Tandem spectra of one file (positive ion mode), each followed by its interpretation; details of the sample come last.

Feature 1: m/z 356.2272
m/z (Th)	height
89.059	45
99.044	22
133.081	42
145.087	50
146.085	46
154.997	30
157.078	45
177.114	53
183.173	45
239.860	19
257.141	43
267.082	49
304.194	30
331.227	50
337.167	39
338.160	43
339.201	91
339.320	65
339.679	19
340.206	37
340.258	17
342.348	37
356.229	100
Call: Neutral losses: NH3 to 339.201. Fragments with one fitting formula: 89.059 C4H9O2+. Commonly read as 89.059 (polyethylene glycol unit), though other structures fit. No confident formula. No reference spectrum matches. Eluted at 155 s.

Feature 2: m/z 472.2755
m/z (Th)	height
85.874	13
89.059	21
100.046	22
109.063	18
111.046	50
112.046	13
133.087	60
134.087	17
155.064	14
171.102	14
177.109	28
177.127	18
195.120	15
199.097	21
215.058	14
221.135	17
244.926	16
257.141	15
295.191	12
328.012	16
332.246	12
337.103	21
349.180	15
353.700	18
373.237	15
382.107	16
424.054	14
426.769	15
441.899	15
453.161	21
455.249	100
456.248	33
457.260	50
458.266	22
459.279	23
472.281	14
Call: Neutral losses: NH3 to 455.249. Fragments with one fitting formula: 89.059 C4H9O2+. Commonly read as 89.059 (polyethylene glycol unit), though other structures fit. No confident formula. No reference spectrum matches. Eluted at 159 s.

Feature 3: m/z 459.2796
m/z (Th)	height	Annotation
89.059	48	C4H9O2+
133.085	100	C6H13O3+
177.112	36	C8H17O4+
177.143	20
178.114	21
183.028	13	C8H7O5+
218.062	7
221.137	23	C10H21O5+
221.165	10
222.139	12
239.149	10	C10H23O6+
265.160	14
283.189	15
309.770	9
325.974	8
337.119	8
348.998	14
359.885	6
363.382	19
367.189	7
371.228	26	C16H35O9+ (loss of C4H8O2)
372.285	12
380.225	9
380.423	3
400.133	8
401.175	4
415.250	11	C18H39O10+ (loss of C2H4O)
416.263	10
435.258	8
445.265	6	C19H41O11+ (loss of CH2)
457.246	8
457.280	5
457.399	5
459.279	79	C20H43O11+ (precursor)
Call: [M+H]+ of C20H42O11, probably decaethylene glycol, OCCOCCOCCOCCOCCOCCOCCOCCOCCOCCO. Likely class: Organooxygen compounds. Confidence 0.83. Eluted at 159 s.
Ranked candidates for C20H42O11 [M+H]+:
decaethylene glycol, OCCOCCOCCOCCOCCOCCOCCOCCOCCOCCO, p=0.83
other, p=0.17

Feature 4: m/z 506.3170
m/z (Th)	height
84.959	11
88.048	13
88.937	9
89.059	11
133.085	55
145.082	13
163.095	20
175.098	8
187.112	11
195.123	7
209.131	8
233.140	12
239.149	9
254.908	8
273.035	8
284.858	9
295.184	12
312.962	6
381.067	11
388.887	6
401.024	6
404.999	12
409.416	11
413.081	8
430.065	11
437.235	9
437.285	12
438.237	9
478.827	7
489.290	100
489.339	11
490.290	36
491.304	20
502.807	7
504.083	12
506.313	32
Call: Composition C21H48NO12+; not identified further. A better scan would help confirm this. Eluted at 160 s.

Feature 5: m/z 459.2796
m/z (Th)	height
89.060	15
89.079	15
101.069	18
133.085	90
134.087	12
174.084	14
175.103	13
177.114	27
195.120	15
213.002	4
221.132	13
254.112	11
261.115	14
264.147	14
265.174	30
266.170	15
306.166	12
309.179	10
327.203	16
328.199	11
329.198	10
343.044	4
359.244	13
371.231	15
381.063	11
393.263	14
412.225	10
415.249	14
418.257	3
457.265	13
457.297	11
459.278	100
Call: [M+H]+ of C20H42O11, probably decaethylene glycol, OCCOCCOCCOCCOCCOCCOCCOCCOCCOCCO. Eluted at 160 s.

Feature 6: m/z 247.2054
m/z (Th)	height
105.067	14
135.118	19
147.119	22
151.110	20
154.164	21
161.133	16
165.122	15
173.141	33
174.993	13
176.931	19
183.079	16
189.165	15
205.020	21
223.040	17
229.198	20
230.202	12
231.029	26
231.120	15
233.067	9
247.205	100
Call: Tentative composition C17H27O+. A better scan would help confirm this. Some main peaks are unassigned, so the spectrum may be mixed. Eluted at 162 s.

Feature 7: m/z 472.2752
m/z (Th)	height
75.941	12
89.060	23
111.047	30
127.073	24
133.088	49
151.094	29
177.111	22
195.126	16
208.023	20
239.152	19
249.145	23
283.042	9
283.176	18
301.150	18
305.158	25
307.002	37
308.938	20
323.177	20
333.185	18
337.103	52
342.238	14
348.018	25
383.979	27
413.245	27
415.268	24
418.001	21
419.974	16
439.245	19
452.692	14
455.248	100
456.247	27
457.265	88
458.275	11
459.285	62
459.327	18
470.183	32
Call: Neutral losses: NH3 to 455.248. Fragments with one fitting formula: 89.060 C4H9O2+. Commonly read as 89.060 (polyethylene glycol unit), though other structures fit. No confident formula. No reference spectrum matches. Eluted at 163 s.

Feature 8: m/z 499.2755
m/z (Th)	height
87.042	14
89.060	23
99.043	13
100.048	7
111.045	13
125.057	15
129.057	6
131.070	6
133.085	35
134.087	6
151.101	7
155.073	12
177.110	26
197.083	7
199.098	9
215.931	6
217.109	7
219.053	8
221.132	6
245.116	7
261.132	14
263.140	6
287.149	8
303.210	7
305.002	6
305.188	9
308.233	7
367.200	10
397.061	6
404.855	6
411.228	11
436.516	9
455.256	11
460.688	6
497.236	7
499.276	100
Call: Tentative composition C22H43O12+. This ion alone may not settle the call. Eluted at 164 s.

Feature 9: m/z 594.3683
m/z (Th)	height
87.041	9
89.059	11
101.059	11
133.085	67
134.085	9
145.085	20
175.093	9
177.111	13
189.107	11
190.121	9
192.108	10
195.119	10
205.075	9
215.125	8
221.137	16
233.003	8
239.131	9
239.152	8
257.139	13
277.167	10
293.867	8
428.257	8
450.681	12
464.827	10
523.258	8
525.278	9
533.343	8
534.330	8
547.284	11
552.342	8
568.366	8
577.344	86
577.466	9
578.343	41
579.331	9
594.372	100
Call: Neutral losses: NH3 to 577.344. Fragments with one fitting formula: 89.059 C4H9O2+. Tentative formulas, best first: C29H56NO9S+, score 0.20. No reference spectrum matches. Eluted at 164 s.

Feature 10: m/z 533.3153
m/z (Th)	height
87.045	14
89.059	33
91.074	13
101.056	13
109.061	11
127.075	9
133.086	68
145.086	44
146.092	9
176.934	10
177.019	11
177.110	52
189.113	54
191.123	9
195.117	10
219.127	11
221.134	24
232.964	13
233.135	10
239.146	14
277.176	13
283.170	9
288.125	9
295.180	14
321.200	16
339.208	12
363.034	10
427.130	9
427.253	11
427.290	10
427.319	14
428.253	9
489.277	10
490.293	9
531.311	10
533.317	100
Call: Tentative composition C23H49O13+. This ion alone may not settle the call. Eluted at 165 s.

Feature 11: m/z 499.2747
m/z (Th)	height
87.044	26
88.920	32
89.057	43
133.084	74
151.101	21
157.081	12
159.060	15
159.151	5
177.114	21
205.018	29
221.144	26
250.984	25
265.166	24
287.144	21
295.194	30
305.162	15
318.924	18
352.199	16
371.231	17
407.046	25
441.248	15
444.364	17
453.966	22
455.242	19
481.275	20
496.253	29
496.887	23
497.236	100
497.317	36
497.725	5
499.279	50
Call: Tentative composition C22H43O12+. This ion alone may not settle the call. Some main peaks are unassigned, so the spectrum may be mixed. Eluted at 166 s.

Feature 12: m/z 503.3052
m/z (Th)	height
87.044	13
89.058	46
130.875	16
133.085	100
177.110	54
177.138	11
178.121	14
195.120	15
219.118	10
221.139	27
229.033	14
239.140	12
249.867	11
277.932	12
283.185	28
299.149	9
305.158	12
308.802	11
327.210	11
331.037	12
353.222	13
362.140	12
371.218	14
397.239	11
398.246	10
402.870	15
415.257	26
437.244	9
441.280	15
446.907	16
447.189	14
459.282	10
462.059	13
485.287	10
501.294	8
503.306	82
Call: [M+H]+ of C22H46O12, probably undecaethylene glycol, OCCOCCOCCOCCOCCOCCOCCOCCOCCOCCOCCO. Eluted at 167 s.

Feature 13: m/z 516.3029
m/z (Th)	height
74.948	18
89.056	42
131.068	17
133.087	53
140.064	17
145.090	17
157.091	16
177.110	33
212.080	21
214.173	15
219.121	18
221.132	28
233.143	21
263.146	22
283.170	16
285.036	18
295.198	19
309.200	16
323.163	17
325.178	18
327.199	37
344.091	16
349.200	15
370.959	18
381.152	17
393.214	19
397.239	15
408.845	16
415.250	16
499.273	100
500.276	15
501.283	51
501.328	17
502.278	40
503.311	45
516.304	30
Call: Tentative composition C22H46NO12+. A better scan would help confirm this. Some main peaks are unassigned, so the spectrum may be mixed. Eluted at 167 s.

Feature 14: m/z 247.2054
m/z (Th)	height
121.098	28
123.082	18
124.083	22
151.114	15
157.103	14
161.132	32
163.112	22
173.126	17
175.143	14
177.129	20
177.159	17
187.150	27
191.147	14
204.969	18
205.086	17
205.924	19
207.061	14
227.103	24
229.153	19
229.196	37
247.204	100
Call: [M+H]+ of C17H26O, probably Acetylcedrene, CC(=O)C1=C(C)C2CC3(C1)C(C)CCC3C2(C)C. Some main peaks are unassigned, so the spectrum may be mixed. Eluted at 168 s.

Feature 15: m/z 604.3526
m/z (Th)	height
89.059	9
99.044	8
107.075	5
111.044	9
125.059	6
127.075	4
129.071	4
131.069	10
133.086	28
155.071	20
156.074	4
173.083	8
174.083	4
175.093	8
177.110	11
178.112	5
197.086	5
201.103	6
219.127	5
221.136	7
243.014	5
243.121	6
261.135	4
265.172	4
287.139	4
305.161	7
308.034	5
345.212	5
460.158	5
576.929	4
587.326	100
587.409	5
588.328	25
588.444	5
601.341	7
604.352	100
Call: Neutral losses: NH3 to 587.326. Fragments with one fitting formula: 89.059 C4H9O2+. Tentative formulas, best first: C36H47FN3O4+, score 0.10. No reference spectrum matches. Eluted at 168 s.

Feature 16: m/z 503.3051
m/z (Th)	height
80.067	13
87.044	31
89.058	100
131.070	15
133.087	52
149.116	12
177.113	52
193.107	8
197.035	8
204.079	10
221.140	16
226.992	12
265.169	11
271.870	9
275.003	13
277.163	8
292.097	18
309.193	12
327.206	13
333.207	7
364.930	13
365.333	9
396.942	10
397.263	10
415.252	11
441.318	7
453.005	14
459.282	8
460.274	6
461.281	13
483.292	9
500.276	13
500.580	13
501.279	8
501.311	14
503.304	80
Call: Composition C22H47O12+; not identified further. Eluted at 168 s.

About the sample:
Species named by the depositors: Homo sapiens
Acquired on: maXis
Method: UPLC-Q-TOF maXis positive mode
Material: personal beauty product
Title: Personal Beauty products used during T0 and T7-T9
